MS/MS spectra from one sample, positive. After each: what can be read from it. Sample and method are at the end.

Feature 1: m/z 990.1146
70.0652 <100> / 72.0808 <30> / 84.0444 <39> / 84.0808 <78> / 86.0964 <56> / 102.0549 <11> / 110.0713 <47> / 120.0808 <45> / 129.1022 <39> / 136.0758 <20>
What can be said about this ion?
Fragments with one fitting formula: 136.0758 C8H10NO+, 129.1022 C6H13N2O+, 120.0808 C8H10N+, 110.0713 C5H8N3+, 102.0549 C4H8NO2+, 86.0964 C5H12N+, 84.0808 C5H10N+, 84.0444 C4H6NO+, 72.0808 C4H10N+, 70.0652 C4H8N+. Elutes at 6.1 min.

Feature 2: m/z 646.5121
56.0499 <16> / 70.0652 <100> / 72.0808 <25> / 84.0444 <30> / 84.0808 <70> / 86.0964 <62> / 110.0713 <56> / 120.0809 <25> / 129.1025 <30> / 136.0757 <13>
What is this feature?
Fragments with one fitting formula: 136.0757 C8H10NO+, 129.1025 C6H13N2O+, 120.0809 C8H10N+, 110.0713 C5H8N3+, 86.0964 C5H12N+, 84.0808 C5H10N+, 84.0444 C4H6NO+, 72.0808 C4H10N+, 70.0652 C4H8N+, 56.0499 C3H6N+. Elutes at 6.2 min.

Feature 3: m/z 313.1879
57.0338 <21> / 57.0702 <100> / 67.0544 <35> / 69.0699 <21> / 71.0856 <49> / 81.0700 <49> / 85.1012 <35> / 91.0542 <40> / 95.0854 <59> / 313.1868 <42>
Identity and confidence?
Fragments with one fitting formula: 95.0854 C7H11+, 91.0542 C7H7+, 85.1012 C6H13+, 81.0700 C6H9+, 71.0856 C5H11+, 69.0699 C5H9+, 67.0544 C5H7+, 57.0702 C4H9+, 57.0338 C3H5O+. Elutes at 5.3 min.

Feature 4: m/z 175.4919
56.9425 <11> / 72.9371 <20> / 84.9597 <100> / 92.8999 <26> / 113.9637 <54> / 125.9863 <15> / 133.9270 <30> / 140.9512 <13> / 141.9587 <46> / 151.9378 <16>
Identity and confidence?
Likely inorganic or metal-containing ion. Elutes at 6.0 min.

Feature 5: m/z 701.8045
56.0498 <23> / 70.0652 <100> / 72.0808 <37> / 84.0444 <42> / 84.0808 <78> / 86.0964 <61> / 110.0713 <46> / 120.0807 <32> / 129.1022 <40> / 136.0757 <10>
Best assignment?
Fragments with one fitting formula: 136.0757 C8H10NO+, 129.1022 C6H13N2O+, 120.0807 C8H10N+, 110.0713 C5H8N3+, 86.0964 C5H12N+, 84.0808 C5H10N+, 84.0444 C4H6NO+, 72.0808 C4H10N+, 70.0652 C4H8N+, 56.0498 C3H6N+. Elutes at 6.1 min.

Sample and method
Organism: Mus musculus
MS platform: Q Exactive
Method: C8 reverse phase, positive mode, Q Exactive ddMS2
Material: small intestine tissue
Distance from anus: 15 cm
Treatment: Trypanosoma cruzi infection
Setting: ileum
Time: 89 days post infection
Health: Chagas disease
Dataset: Mice GIMap Small-Intestine Positive
